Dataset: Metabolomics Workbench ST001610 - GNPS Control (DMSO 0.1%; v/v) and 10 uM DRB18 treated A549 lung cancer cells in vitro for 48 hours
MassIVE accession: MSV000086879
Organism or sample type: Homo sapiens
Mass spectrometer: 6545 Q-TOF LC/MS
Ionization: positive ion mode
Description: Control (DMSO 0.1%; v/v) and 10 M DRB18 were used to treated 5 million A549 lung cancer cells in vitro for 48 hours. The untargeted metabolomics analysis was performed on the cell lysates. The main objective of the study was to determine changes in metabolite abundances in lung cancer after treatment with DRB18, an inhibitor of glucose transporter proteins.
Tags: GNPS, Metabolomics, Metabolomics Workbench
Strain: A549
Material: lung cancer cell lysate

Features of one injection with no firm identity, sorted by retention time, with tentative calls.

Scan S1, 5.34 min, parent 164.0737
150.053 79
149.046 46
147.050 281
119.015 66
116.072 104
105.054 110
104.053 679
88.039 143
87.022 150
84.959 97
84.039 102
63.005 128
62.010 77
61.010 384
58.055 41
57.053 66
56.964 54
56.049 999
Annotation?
Tentative composition C6H14NO2S+. The call may need more than this one scan.
Peak formulas, by exact mass: 56.049 C3H6N+; 61.010 C2H5S+; 88.039 C3H6NO2+ loss of C3H8S; 104.053 C4H10NS+ loss of C2H4O2; 119.015 C4H7O2S+ loss of C2H7N

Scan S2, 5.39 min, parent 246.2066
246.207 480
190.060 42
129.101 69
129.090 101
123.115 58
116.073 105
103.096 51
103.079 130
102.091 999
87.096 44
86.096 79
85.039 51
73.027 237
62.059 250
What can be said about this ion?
[M+H]+ of C13H27NO3; best candidate, uncertain: CC1(C)CC(OCCO)CC(C)(C)N1CCO.
Peak formulas, by exact mass: 62.059 C2H8NO+; 73.027 C3H5O2+; 86.096 C5H12N+; 102.091 C5H12NO+; 129.090 C7H13O2+; 246.207 C13H28NO3+ precursor
Possible structures for C13H27NO3 [M+H]+ (probability): CC1(C)CC(OCCO)CC(C)(C)N1CCO, p=70%; 1,3-bis(2-hydroxyethyl)-2,2,6,6-tetramethylpiperidin-4-ol, CC1(C)CC(O)C(CCO)C(C)(C)N1CCO, p=3%; other, p=27%

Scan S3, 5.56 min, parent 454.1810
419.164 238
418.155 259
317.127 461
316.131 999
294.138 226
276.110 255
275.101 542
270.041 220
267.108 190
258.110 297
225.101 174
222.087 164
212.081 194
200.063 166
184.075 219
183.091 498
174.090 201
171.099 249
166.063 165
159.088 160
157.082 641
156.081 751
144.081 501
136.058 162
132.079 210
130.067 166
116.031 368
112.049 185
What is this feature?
Likely formula C20H27N3O9 ([M+H]+, ion C20H28N3O9+). A better scan would help confirm this.
Peak formulas, by exact mass: 144.081 C10H10N+; 156.081 C11H10N+; 166.063 C9H10O3+•; 183.091 C12H11N2+; 184.075 C12H10NO+; 212.081 C12H10N3O+; 222.087 C10H12N3O3+; 225.101 C14H13N2O+; 258.110 C12H18O6+•; 267.108 C10H19O8+; 275.101 C14H15N2O4+; 276.110 C14H16N2O4+•; 316.131 C18H20O5+•; 317.127 C17H19NO5+•

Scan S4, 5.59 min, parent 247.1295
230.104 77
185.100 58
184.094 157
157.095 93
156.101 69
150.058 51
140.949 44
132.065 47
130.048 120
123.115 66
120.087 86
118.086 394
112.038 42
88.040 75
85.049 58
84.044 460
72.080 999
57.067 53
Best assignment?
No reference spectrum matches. Candidate ion formulas, none certain: C10H19N2O5+ (score 0.73, explains 49%). If right, neutral C10H18N2O5, [M+H]+. Under C10H19N2O5+: fragments: 156.101 C8H14NO2+, 132.065 C5H10NO3+, 118.086 C5H12NO2+, 88.040 C3H6NO2+, 84.044 C4H6NO+, 72.080 C4H10N+. Precursor loses C5H7NO3 to 118.086.

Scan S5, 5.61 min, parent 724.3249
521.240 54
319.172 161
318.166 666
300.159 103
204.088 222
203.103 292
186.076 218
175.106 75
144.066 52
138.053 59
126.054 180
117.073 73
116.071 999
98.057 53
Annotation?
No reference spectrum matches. No confident formula. Fragments with one fitting formula: 144.066 C6H10NO3+, 116.071 C5H10NO2+.

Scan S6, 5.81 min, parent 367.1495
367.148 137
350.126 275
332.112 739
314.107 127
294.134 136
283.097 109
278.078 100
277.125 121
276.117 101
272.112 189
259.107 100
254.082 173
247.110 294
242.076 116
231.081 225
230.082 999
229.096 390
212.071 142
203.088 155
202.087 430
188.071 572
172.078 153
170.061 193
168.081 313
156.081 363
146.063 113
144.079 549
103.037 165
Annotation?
Likely 1-beta-D-Glucopyranosyl-L-tryptophan, NC(Cc1cn(C2OC(CO)C(O)C(O)C2O)c2ccccc12)C(=O)O or a close isomer (C17H22N2O7, [M+H]+).
Peak formulas, by exact mass: 156.081 C11H10N+; 168.081 C12H10N+; 188.071 C11H10NO2+; 202.087 C12H12NO2+; 229.096 C13H13N2O2+; 230.082 C13H12NO3+; 254.082 C15H12NO3+; 259.107 C14H15N2O3+; 272.112 C12H18NO6+ loss of C5H5NO; 278.078 C14H14O6+•; 294.134 C15H20NO5+ loss of C2H3NO2; 332.112 C17H18NO6+ loss of H2O + NH3; 367.148 C17H23N2O7+ precursor
Possible structures for C17H22N2O7 [M+H]+ (probability): Tryptophan 2-C-mannoside, NC(Cc1c(C2OC(CO)C(O)C(O)C2O)[nH]c2ccccc12)C(=O)O, p=30%; O=C(O)C1Cc2c([nH]c3ccccc23)C(C(O)C(O)C(O)C(O)CO)N1, p=12%; 1-beta-D-Glucopyranosyl-L-tryptophan, NC(Cc1cn(C2OC(CO)C(O)C(O)C2O)c2ccccc12)C(=O)O, p=10%; other, p=48%

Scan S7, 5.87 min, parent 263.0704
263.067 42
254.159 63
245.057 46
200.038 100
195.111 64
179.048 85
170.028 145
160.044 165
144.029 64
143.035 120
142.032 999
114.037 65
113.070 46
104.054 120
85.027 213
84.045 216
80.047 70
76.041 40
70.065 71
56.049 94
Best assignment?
Likely formula C9H14N2O5S ([M+H]+, ion C9H15N2O5S+). A better scan would help confirm this.
Peak formulas, by exact mass: 56.049 C3H6N+; 70.065 C4H8N+; 84.045 C4H6NO+; 113.070 C5H9N2O+; 114.037 C5H8NS+; 142.032 C6H8NOS+; 144.029 C5H6NO4+; 179.048 C5H11N2O3S+ loss of C4H4O2; 200.038 C8H10NO3S+ loss of CH5NO2; 263.067 C9H15N2O5S+ precursor

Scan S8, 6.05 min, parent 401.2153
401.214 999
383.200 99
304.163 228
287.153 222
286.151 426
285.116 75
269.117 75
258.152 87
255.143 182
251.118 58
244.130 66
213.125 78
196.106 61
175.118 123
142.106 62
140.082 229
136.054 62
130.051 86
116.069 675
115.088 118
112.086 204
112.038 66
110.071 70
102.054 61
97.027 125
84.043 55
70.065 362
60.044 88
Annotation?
Likely formula C16H28N6O6 ([M+H]+, ion C16H29N6O6+). Class: Polypeptides. A better scan would help confirm this.
Peak formulas, by exact mass: 60.044 C2H6NO+; 70.065 C4H8N+; 102.054 C4H8NO2+; 110.071 C5H8N3+; 112.086 C5H10N3+; 140.082 C6H10N3O+; 175.118 C6H15N4O2+; 213.125 C13H15N3+•; 244.130 C10H18N3O4+; 286.151 C11H20N5O4+; 401.214 C16H29N6O6+ precursor

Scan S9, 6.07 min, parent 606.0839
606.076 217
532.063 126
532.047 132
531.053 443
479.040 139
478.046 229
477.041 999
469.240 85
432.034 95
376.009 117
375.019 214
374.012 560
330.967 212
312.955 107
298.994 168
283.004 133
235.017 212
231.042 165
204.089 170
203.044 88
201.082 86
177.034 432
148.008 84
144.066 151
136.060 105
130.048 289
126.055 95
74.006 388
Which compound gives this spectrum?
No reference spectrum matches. No confident formula. Precursor loses C5H7NO3 to 477.041. Fragments with one fitting formula: 144.066 C6H10NO3+, 126.055 C6H8NO2+.

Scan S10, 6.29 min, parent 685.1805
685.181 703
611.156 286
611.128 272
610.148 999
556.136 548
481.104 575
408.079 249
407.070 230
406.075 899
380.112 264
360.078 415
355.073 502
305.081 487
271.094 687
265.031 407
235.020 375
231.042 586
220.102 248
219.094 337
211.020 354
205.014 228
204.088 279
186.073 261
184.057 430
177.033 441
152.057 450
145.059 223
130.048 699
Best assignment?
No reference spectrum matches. No confident formula. Precursor loses C2H5NO2 to 610.148, C5H7NO3 to 556.136.

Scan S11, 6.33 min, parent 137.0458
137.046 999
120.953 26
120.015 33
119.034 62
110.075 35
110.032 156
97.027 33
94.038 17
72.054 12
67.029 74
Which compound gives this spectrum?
[M+H]+ of C5H4N4O; best candidate, uncertain: Allopurinol, Oc1ncnc2n[nH]cc12.

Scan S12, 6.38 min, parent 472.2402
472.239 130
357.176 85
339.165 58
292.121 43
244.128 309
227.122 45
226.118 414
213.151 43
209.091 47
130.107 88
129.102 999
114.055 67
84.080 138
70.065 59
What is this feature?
Tentatively CC(=O)NC(C)C(=O)NC(CC(=O)O)C(=O)NC(CCCCN)C(=O)N1CCCC1C(=O)O or a related isomer (C20H33N5O8, [M+H]+).
Peak formulas, by exact mass: 70.065 C4H8N+; 84.080 C5H10N+; 114.055 C5H8NO2+; 129.102 C6H13N2O+; 209.091 C10H13N2O3+; 226.118 C10H16N3O3+; 244.128 C10H18N3O4+; 339.165 C15H23N4O5+; 357.176 C15H25N4O6+; 472.239 C20H34N5O8+ precursor
Possible structures for C20H33N5O8 [M+H]+ (probability): CC(=O)NC(C)C(=O)NC(CC(=O)O)C(=O)NC(CCCCN)C(=O)N1CCCC1C(=O)O, p=52%; other, p=48%

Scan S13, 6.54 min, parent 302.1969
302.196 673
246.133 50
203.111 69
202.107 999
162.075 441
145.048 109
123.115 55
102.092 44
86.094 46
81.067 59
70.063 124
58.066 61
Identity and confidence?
Likely formula C15H27NO5 ([M+H]+, ion C15H28NO5+). A better scan would help confirm this.
Peak formulas, by exact mass: 58.066 C3H8N+; 102.092 C5H12NO+; 162.075 C6H12NO4+; 202.107 C9H16NO4+; 246.133 C11H20NO5+ loss of C4H8; 302.196 C15H28NO5+ precursor
Possible structures for C15H27NO5 [M+H]+ (probability): CC1(C)CC(O)CC(C)(C)N1CCOC(=O)CCOC=O, p=17%; CC1(C)CC(O)CC(C)(C)N1CCOC(=O)CCC(=O)O, p=16%; other, p=67%

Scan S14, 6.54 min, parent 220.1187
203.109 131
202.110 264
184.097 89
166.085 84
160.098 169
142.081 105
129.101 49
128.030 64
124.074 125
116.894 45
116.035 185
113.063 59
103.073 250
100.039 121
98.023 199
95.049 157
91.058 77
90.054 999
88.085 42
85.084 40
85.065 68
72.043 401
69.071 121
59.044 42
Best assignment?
Ion formula C9H18NO5+; adduct and structure open. This ion alone may not settle the call.

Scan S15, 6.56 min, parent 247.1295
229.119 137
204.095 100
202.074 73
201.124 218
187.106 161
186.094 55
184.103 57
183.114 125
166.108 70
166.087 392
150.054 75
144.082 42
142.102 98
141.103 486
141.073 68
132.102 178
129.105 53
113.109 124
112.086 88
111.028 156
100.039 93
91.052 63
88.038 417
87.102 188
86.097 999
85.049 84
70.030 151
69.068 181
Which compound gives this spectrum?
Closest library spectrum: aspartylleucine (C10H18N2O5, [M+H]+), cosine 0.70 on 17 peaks; too weak to name it. Candidate ion formulas, none certain: C10H19N2O5+ (score 0.70, explains 53%). If right, neutral C10H18N2O5, [M+H]+. Under C10H19N2O5+: assigned ions: 229.119 C10H17N2O4+, 187.106 C8H15N2O3+, 141.103 C7H13N2O+, 132.102 C6H14NO2+, 111.028 C2H7O5+, 100.039 C4H6NO2+, 88.038 C3H6NO2+, 86.097 C5H12N+, 70.030 C3H4NO+. Precursor loses H2O to 229.119, CH2O2 to 201.124, CH2O2 + H2O to 183.114.

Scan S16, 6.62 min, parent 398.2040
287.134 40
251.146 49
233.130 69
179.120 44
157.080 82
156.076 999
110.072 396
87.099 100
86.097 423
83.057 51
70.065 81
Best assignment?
Tentatively CC(C)CC(NC(=O)C(N)CCC(=O)O)C(=O)NC(Cc1cnc[nH]1)C(=O)O or a related isomer (C17H27N5O6, [M+H]+).
Peak formulas, by exact mass: 70.065 C4H8N+; 86.097 C5H12N+; 110.072 C5H8N3+; 156.076 C6H10N3O2+; 287.134 C11H19N4O5+

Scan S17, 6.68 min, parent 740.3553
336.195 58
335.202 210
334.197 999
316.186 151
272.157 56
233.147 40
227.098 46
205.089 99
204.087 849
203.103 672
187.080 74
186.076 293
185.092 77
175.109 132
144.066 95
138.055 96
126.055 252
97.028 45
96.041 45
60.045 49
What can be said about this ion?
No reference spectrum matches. No confident formula. Fragments with one fitting formula: 144.066 C6H10NO3+, 126.055 C6H8NO2+.

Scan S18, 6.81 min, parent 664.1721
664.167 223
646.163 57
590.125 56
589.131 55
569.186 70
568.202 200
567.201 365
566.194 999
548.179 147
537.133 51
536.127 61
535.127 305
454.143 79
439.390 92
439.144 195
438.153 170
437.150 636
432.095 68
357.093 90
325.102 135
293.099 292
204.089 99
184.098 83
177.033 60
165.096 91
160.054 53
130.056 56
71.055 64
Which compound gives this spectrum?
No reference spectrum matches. No confident formula. Precursor loses H3PO4 to 566.194, C5H7NO3 to 535.127.

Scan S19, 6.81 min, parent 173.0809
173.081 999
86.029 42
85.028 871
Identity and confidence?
Likely formula C8H12O4 ([M+H]+, ion C8H13O4+).
Peak formulas, by exact mass: 85.028 C4H5O2+ loss of C4H8O2; 173.081 C8H13O4+ precursor
